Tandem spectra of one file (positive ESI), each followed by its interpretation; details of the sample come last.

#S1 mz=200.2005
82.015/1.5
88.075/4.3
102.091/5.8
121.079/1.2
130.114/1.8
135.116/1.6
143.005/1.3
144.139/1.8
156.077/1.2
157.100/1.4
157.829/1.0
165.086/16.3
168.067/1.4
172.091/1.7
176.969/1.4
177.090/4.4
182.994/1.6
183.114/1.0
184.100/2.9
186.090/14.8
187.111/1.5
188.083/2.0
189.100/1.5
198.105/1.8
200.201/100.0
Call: Likely formula C12H25NO ([M+H]+, ion C12H26NO+). Retention 253 s.

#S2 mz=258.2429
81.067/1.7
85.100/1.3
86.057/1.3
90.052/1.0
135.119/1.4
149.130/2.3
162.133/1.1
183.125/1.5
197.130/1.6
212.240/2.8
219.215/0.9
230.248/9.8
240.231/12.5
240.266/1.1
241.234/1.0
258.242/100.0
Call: Composition C15H32NO2+; not identified further. A better scan would help confirm this. Retention 263 s.
Peak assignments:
  m/z 85.100 C6H13+
  m/z 230.248 C14H32NO+ (loss of CO)
  m/z 240.231 C15H30NO+ (loss of H2O)
  m/z 258.242 C15H32NO2+ (precursor)

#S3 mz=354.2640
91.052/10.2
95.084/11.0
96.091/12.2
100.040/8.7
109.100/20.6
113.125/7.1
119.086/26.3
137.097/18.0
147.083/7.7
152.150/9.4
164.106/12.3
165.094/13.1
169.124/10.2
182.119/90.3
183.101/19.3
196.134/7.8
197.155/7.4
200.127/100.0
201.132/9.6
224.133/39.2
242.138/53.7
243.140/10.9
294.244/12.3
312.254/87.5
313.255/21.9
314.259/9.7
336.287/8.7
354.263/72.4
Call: Composition C20H36NO4+; not identified further. A better scan would help confirm this. Retention 258 s.

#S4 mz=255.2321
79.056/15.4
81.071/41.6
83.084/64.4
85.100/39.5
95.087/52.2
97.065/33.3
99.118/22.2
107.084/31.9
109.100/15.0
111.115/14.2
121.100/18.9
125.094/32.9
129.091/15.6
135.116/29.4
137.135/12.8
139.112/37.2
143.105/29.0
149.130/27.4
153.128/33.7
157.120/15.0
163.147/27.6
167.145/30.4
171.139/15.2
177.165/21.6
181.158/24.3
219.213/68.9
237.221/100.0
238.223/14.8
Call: Composition C16H31O2+; not identified further. Retention 261 s.

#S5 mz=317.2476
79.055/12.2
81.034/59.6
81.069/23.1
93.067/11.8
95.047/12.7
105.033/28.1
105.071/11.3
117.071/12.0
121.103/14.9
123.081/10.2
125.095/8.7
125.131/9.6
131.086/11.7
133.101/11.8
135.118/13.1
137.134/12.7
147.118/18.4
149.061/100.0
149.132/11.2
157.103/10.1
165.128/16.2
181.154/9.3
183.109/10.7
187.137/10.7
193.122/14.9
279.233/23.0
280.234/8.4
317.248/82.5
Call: Composition C21H33O2+; not identified further. Retention 244 s.

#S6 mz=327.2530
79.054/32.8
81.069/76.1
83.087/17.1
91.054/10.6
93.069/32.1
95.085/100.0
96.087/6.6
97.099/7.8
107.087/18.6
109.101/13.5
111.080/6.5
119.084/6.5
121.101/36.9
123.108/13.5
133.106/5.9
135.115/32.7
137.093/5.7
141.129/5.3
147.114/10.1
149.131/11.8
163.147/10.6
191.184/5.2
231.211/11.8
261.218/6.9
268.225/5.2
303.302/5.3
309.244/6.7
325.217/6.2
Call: Likely formula C19H34O4 ([M+H]+, ion C19H35O4+). Class: Fatty Acyls. Retention 260 s.
Peak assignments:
  m/z 79.054 C6H7+
  m/z 81.069 C6H9+
  m/z 91.054 C7H7+
  m/z 93.069 C7H9+
  m/z 95.085 C7H11+
  m/z 109.101 C8H13+
  m/z 111.080 C7H11O+
  m/z 121.101 C9H13+
  m/z 163.147 C12H19+
  m/z 231.211 C17H27+ (loss of C2H8O4)
Possible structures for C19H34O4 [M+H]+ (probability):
  0.30 Avocadyne Acetate, C#CCCCCCCCCCCCC(O)CC(O)COC(C)=O
  0.05 1,2-dihydroxyheptadec-16-yn-4-yl acetate, C#CCCCCCCCCCCCC(CC(O)CO)OC(C)=O
  0.65 not listed

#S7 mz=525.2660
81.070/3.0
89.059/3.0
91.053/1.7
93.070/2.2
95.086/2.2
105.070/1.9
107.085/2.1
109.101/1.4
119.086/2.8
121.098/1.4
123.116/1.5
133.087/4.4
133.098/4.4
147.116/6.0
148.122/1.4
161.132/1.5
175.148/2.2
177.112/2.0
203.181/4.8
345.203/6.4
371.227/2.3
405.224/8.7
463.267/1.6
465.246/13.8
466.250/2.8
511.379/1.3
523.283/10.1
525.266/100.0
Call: Tentative composition C25H42NaO10+. A better scan would help confirm this. Retention 240 s.
Peak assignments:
  m/z 81.070 C6H9+
  m/z 89.059 C4H9O2+
  m/z 91.053 C7H7+
  m/z 93.070 C7H9+
  m/z 95.086 C7H11+
  m/z 105.070 C8H9+
  m/z 107.085 C8H11+
  m/z 109.101 C8H13+
  m/z 119.086 C9H11+
  m/z 123.116 C9H15+
  m/z 147.116 C11H15+
  m/z 161.132 C12H17+
  m/z 175.148 C13H19+
  m/z 177.112 C8H17O4+
  m/z 345.203 C19H30NaO4+
  m/z 371.227 C16H35O9+
  m/z 405.224 C21H34NaO6+
  m/z 463.267 C24H40NaO7+ (loss of CH2O3)
  m/z 465.246 C23H38NaO8+ (loss of C2H4O2)
  m/z 525.266 C25H42NaO10+ (precursor)

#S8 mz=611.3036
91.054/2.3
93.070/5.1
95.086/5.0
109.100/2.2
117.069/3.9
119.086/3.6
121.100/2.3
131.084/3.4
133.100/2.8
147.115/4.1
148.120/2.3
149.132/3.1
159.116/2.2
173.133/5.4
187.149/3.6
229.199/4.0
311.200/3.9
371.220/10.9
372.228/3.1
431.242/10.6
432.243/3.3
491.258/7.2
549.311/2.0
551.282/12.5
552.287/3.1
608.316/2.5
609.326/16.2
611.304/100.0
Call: Neutral losses: C2H4O2 to 551.282. Low-mass fragments fit 173.133 C13H17+, 159.116 C12H15+, 95.086 C7H11+, 93.070 C7H9+, 91.054 C7H7+. Retention 244 s.

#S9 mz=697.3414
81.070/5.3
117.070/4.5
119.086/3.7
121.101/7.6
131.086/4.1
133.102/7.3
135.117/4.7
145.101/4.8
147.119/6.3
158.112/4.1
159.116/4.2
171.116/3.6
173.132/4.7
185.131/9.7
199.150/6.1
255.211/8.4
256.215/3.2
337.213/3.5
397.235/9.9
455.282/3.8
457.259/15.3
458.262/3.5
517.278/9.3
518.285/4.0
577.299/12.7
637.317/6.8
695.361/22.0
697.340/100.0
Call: Neutral losses: C6H12O6 to 517.278. Low-mass fragments fit 173.132 C13H17+, 171.116 C13H15+, 159.116 C12H15+, 145.101 C11H13+, 135.117 C10H15+, 131.086 C10H11+, 121.101 C9H13+, 119.086 C9H11+, 117.070 C9H9+. Retention 248 s.

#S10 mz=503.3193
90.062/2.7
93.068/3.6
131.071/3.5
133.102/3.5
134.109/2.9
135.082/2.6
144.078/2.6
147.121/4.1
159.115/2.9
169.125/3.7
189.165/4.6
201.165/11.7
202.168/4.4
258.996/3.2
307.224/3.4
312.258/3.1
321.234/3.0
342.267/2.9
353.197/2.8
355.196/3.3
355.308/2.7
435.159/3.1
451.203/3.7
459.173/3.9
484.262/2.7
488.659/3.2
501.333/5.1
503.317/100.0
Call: Tentative composition C24H48NaO9+. Another ion of the same compound would help confirm this. Retention 233 s.

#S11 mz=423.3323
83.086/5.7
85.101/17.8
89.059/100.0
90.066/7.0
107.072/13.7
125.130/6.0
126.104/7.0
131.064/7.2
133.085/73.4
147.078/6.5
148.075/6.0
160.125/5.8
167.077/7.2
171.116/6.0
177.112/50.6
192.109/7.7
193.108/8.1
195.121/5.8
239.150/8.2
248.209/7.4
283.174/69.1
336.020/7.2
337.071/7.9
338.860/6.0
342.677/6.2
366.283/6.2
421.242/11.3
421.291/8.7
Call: Likely formula C22H46O7 ([M+H]+, ion C22H47O7+). A better scan would help confirm this. Retention 244 s.
Peak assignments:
  m/z 83.086 C6H11+
  m/z 85.101 C6H13+
  m/z 89.059 C4H9O2+
  m/z 171.116 C13H15+
  m/z 177.112 C8H17O4+
  m/z 193.108 C8H17O5+
  m/z 283.174 C12H27O7+
Possible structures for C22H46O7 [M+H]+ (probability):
  0.28 CCCCCCCCCCOCCOCCOCCOCCOCCOCCO
  0.05 OCCCCCCCCCCCCOCCOCCOCCOCCOCCO
  0.67 not listed

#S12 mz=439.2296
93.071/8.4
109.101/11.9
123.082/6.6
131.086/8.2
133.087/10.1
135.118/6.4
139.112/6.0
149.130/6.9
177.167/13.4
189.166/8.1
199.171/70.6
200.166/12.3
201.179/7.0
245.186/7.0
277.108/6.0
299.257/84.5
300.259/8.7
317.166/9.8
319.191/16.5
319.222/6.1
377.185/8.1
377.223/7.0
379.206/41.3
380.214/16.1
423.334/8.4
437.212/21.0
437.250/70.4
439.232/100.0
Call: Tentative composition C21H36NaO8+. A better scan would help confirm this. Retention 234 s.

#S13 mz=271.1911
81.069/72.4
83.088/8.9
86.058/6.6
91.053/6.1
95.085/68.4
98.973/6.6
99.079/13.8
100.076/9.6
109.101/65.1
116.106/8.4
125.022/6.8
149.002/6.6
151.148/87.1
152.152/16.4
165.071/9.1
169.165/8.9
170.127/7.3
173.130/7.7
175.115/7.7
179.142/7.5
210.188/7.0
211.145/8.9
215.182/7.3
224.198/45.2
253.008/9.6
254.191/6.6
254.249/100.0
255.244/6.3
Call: Likely formula C15H26O4 ([M+H]+, ion C15H27O4+). Retention 234 s.
Peak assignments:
  m/z 81.069 C6H9+
  m/z 91.053 C7H7+
  m/z 95.085 C7H11+
  m/z 99.079 C6H11O+
  m/z 109.101 C8H13+
  m/z 151.148 C11H19+
  m/z 179.142 C12H19O+ (loss of C3H8O3)

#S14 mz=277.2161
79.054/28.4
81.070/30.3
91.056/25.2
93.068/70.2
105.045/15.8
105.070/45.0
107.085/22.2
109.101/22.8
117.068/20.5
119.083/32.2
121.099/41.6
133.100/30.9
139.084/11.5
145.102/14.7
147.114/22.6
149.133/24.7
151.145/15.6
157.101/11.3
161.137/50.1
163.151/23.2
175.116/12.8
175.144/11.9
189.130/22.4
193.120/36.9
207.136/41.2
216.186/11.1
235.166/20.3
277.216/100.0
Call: Composition C18H29O2+; not identified further. Much of the strong signal is not assigned to this ion. Retention 253 s.

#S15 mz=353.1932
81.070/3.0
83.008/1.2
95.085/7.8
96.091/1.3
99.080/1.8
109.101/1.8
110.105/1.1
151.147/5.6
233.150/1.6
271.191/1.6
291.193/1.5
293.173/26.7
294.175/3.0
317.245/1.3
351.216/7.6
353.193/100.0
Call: Likely formula C17H30O6 ([M+Na]+, ion C17H30NaO6+). Retention 235 s.

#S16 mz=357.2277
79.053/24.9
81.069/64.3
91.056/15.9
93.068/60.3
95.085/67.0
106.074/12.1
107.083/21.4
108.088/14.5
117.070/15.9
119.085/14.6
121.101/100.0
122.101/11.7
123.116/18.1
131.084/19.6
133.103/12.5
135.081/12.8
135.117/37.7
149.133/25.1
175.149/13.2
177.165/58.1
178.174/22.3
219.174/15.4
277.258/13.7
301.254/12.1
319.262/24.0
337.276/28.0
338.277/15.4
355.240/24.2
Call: Composition C19H33O6+; not identified further. A better scan would help confirm this. Retention 237 s.

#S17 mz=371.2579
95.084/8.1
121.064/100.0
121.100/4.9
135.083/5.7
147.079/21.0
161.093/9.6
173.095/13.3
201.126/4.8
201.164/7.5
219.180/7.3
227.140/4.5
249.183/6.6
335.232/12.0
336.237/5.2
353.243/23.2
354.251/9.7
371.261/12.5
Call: Composition C24H35O3+; not identified further. A better scan would help confirm this. Retention 256 s.
Peak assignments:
  m/z 121.064 C8H9O+
  m/z 173.095 C12H13O+
  m/z 201.164 C15H21+
  m/z 371.261 C24H35O3+ (precursor)

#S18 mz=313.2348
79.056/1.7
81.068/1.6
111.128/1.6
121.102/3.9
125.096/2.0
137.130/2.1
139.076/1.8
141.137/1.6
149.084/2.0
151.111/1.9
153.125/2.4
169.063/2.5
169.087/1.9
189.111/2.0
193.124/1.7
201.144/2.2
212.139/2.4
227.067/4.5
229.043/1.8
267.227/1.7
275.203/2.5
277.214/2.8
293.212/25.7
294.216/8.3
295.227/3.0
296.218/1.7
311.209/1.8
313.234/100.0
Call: Composition C16H34NaO4+; not identified further. Another ion of the same compound would help confirm this. Retention 252 s.

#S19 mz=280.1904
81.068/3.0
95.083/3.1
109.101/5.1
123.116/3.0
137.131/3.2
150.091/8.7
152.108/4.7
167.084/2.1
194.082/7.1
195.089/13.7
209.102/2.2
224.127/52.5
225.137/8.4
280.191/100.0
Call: Likely formula C16H25NO3 ([M+H]+, ion C16H26NO3+). A better scan would help confirm this. Retention 266 s.
Peak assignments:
  m/z 109.101 C8H13+
  m/z 150.091 C9H12NO+
  m/z 167.084 C13H11+
  m/z 195.089 C10H13NO3+•
  m/z 224.127 C12H18NO3+ (loss of C4H8)
  m/z 280.191 C16H26NO3+ (precursor)
Possible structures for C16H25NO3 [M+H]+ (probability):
  0.39 Axomadol, COc1cccc(C2(O)CC(O)CCC2CN(C)C)c1
  0.61 not listed

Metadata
Species: Homo sapiens
Mass spectrometer: maXis
Study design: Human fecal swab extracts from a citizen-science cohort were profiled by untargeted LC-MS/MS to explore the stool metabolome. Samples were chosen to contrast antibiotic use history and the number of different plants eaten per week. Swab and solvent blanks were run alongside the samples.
Material: feces (swab extract)
Extract: 90% ethanol
Title: AMG 500 09202016
Tags: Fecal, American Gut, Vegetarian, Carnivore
